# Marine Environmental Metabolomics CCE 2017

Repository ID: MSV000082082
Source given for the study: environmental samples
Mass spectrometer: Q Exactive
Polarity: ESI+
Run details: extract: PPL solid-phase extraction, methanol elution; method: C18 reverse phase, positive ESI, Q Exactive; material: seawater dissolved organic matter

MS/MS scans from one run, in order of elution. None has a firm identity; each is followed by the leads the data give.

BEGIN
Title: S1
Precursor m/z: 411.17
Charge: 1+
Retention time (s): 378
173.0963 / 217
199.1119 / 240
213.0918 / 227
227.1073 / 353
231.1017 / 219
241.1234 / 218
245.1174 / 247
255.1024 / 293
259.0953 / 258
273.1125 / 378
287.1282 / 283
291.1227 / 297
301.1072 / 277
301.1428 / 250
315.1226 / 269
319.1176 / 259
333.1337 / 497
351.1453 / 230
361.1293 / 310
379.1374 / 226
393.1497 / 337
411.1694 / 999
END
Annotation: Likely calcium adduct ion: CaC16H34NO6Cl+.

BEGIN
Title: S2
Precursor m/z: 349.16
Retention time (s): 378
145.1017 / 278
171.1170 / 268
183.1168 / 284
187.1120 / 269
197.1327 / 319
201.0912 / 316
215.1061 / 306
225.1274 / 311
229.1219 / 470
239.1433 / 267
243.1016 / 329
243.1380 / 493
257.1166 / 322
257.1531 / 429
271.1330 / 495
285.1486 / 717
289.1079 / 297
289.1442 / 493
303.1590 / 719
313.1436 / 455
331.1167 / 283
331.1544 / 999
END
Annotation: Fragments with one fitting formula: 171.1170 C13H15+, 145.1017 C11H13+. No formula scored well. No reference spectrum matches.

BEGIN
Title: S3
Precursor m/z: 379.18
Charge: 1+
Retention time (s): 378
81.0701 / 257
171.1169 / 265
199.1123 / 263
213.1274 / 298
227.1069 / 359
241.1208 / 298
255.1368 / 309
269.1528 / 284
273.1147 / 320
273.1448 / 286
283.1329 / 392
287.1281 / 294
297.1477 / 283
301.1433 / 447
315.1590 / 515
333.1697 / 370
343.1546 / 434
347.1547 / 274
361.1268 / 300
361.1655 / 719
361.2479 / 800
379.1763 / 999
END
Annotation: Likely calcium adduct ion: CaC16H34NO4Cl+.

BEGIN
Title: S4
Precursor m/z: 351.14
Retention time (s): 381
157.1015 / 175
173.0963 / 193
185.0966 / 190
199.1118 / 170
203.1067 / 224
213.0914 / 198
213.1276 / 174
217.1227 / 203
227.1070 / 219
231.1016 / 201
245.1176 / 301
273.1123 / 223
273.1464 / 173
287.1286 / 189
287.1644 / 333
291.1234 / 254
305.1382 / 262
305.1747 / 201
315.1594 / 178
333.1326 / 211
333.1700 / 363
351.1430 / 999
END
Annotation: Likely calcium adduct ion: CaC18H28O2Cl+.

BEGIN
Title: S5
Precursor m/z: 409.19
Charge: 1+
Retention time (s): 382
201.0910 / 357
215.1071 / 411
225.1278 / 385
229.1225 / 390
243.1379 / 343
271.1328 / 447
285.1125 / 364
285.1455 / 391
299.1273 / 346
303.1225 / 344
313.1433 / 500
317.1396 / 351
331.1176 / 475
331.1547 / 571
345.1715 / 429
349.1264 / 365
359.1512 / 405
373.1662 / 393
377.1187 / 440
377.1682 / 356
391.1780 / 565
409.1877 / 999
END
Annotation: Likely calcium adduct ion: CaC17H36NO5Cl+.

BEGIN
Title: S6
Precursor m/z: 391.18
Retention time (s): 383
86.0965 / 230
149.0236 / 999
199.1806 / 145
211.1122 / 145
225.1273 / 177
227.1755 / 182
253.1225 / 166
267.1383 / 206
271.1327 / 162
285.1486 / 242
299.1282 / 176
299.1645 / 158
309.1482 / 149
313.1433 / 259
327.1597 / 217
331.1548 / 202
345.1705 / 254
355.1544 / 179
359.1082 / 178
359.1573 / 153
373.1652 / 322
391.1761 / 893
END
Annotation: Fragments with one fitting formula: 86.0965 C5H12N+. Possible markers: 86.0965 (leucine or isoleucine immonium). No formula scored well. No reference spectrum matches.

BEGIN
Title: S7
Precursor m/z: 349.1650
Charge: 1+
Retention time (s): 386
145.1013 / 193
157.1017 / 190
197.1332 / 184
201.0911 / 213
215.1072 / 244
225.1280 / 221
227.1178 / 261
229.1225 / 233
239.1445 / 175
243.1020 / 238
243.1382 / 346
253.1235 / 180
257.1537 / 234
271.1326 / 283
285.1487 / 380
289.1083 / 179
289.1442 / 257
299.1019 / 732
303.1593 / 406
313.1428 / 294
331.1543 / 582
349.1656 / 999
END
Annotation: Fragments with one fitting formula: 157.1017 C12H13+, 145.1013 C11H13+. No formula scored well. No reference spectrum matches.

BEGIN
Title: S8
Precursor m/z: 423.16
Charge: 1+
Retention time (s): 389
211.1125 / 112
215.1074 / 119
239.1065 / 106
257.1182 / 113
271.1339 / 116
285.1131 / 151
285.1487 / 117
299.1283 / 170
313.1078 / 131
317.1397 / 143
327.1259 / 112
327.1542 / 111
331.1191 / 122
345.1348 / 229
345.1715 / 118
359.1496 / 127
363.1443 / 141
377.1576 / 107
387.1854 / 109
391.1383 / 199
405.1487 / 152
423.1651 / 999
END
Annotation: Likely calcium adduct ion: CaC16H33NO7S+.

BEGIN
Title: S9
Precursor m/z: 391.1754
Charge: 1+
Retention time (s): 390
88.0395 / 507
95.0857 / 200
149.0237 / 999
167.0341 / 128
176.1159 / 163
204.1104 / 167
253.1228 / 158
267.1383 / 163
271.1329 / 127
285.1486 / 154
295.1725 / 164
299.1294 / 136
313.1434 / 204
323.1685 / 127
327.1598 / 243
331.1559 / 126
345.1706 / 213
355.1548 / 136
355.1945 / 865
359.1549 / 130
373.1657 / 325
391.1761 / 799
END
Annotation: Fragments with one fitting formula: 95.0857 C7H11+, 88.0395 C3H6NO2+. No formula scored well. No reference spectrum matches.

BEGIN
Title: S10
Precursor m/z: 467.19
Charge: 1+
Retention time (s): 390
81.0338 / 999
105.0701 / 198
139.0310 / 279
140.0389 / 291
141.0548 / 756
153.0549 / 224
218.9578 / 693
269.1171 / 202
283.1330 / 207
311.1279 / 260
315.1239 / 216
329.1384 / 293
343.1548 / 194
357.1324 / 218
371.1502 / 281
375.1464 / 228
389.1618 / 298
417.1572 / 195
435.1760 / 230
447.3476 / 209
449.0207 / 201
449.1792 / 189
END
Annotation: Fragments with one fitting formula: 153.0549 C8H9O3+, 141.0548 C7H9O3+, 105.0701 C8H9+, 81.0338 C5H5O+. No formula scored well. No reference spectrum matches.

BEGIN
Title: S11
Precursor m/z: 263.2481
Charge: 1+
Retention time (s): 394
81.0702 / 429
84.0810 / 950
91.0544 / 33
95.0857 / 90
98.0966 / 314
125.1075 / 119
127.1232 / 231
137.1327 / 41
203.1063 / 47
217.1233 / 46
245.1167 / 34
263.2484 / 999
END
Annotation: Fragments with one fitting formula: 127.1232 C7H15N2+, 125.1075 C7H13N2+, 98.0966 C6H12N+, 95.0857 C7H11+, 84.0810 C5H10N+, 81.0702 C6H9+. Possible markers: 84.0810 (lysine or pipecolate immonium). No formula scored well. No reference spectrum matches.

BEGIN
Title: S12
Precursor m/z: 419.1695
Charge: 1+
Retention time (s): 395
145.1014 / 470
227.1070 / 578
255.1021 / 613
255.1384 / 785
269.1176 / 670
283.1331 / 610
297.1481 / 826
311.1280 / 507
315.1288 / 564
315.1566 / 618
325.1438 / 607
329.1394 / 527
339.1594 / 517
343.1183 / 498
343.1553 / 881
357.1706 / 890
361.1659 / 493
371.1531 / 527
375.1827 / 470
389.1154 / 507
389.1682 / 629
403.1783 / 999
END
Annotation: Likely calcium adduct ion: CaC16H31N2O8+.

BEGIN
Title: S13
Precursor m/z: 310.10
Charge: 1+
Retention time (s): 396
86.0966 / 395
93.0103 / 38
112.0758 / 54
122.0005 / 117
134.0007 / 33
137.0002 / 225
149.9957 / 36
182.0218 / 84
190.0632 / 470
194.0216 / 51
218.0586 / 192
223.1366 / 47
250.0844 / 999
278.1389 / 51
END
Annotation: Fragments with one fitting formula: 112.0758 C6H10NO+, 86.0966 C5H12N+. Possible markers: 86.0966 (leucine or isoleucine immonium). No formula scored well. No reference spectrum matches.

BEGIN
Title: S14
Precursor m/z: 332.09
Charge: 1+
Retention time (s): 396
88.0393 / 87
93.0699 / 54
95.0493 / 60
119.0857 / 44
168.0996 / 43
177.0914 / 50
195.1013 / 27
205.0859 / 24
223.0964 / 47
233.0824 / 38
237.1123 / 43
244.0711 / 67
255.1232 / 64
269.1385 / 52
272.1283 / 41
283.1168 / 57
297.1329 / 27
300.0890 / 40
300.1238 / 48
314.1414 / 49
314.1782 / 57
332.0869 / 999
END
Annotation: Likely calcium adduct ion: CaC10H25O7Cl+.

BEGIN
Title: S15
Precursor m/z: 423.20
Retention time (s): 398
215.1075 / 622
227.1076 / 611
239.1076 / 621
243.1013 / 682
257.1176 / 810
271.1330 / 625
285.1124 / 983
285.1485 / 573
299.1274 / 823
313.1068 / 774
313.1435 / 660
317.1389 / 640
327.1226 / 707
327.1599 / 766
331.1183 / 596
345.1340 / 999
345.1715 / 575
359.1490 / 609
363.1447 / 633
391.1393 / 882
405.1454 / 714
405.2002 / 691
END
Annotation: Likely calcium adduct ion: CaC16H35N2O8+.

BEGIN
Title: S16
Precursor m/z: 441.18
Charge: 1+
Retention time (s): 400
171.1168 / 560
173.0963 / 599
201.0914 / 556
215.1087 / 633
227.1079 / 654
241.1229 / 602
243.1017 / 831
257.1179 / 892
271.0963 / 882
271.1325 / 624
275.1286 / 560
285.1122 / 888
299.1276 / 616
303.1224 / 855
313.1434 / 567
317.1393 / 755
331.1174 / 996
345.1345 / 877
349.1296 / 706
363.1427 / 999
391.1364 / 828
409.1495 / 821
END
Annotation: Likely calcium adduct ion: CaC17H36NO7Cl+.

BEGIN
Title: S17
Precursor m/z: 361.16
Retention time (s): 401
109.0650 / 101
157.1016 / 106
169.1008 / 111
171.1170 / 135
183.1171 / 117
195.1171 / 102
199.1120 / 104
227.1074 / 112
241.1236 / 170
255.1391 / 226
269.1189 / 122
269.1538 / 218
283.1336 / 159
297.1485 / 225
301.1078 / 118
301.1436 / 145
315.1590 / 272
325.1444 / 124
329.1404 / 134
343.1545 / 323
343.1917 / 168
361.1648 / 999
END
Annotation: Fragments with one fitting formula: 171.1170 C13H15+, 169.1008 C13H13+, 157.1016 C12H13+, 109.0650 C7H9O+. No formula scored well. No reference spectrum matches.

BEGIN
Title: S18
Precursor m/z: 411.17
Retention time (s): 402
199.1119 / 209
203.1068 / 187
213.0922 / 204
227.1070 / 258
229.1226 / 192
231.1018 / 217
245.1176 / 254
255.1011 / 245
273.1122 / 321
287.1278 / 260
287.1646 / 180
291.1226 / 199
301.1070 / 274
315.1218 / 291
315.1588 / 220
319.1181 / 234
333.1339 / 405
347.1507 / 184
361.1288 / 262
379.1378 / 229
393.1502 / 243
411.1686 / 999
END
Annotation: Likely calcium adduct ion: CaC16H34NO6Cl+.

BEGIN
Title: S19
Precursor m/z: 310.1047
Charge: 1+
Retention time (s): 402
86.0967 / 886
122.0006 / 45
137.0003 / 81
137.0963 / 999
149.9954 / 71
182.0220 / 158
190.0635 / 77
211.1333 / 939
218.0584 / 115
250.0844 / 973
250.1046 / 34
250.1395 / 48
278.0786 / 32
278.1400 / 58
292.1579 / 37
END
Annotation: Fragments with one fitting formula: 137.0963 C9H13O+, 86.0967 C5H12N+. Possible markers: 86.0967 (leucine or isoleucine immonium). No formula scored well. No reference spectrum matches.

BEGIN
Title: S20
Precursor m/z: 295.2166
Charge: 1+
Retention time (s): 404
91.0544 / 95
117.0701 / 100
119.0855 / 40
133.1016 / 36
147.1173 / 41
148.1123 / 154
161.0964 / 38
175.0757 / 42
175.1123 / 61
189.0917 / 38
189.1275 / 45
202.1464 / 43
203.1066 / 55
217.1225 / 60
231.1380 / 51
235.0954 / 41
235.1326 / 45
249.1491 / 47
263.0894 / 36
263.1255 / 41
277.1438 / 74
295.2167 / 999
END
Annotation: Possibly a dimer of the ion at 148.1123. Fragments with one fitting formula: 148.1123 C10H14N+, 147.1173 C11H15+, 133.1016 C10H13+, 119.0855 C9H11+, 117.0701 C9H9+, 91.0544 C7H7+. Possible markers: 91.0544 (benzyl or tropylium). No formula scored well. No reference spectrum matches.

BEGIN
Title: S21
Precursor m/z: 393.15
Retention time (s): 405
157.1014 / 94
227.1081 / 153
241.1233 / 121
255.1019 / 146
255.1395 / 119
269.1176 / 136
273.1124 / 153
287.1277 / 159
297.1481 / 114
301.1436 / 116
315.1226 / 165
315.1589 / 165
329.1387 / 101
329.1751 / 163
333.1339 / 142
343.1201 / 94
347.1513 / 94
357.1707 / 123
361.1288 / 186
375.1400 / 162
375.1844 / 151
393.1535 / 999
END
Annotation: Likely calcium adduct ion: CaC15H31NO6S+.

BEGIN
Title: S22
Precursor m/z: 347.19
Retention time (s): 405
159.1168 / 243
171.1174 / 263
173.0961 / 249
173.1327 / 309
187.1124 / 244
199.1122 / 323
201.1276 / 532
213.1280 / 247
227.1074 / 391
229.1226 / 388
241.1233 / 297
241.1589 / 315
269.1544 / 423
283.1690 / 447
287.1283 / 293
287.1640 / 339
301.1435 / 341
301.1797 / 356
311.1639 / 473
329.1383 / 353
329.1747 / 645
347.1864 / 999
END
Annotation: Likely calcium adduct ion: CaC16H34NO2Cl+.
